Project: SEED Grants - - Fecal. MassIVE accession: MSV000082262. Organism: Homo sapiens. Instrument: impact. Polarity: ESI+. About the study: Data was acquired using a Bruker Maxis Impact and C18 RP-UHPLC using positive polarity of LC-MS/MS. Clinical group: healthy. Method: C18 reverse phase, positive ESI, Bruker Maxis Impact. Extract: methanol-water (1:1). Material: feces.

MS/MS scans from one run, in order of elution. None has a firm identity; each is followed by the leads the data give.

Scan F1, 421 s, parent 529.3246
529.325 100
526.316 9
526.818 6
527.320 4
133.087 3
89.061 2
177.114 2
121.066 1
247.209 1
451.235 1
The ion is C26H51NaO7P+. Another ion of the same compound would help confirm this.

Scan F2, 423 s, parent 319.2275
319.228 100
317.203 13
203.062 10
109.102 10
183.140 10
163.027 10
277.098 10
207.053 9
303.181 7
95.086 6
Ion formula probably C20H31O3+. A better scan would help confirm this.

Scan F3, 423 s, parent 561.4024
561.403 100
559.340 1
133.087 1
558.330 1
Ion formula probably C28H58NaO9+. A better scan would help confirm this.
